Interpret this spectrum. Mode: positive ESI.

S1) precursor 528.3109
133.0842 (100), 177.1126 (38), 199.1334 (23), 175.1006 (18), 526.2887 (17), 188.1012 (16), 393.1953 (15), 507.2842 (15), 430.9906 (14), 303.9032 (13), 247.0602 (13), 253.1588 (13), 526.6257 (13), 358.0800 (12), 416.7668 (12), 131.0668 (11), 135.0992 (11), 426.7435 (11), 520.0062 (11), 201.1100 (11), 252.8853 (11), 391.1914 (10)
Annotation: Tentatively [N-]=[N+]=NCCOCCOCCOCCOCCOCCOCCOCCOCCOCCOCCO (C22H45N3O11, [M+H]+). Confidence 0.68. Eluted at 244 s.
Assigned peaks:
  m/z 177.1126 C8H17O4+
  m/z 188.1012 C7H14N3O3+
  m/z 199.1334 C11H19O3+
  m/z 247.0602 C13H11O5+
  m/z 253.1588 C18H21O+
  m/z 391.1914 C13H31N2O11+ (loss of C9H15N)
Structure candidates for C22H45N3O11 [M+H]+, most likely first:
  68% [N-]=[N+]=NCCOCCOCCOCCOCCOCCOCCOCCOCCOCCOCCO
  32% other

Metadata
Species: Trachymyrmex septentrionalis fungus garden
MS platform: maXis
Study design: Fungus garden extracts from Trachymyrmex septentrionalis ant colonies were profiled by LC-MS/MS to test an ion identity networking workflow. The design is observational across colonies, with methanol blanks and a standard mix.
Sample: method: reverse phase C18, ESI positive, maXis Q-TOF; latitude and longitude as deposited: 34.58 N, 78.45 W; material: fungus garden; extract: dichloromethane-methanol 2:1
Title: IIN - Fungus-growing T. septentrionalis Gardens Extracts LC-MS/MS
Keywords: Trachymyrmex septentrionalis, Fungus-growing ants
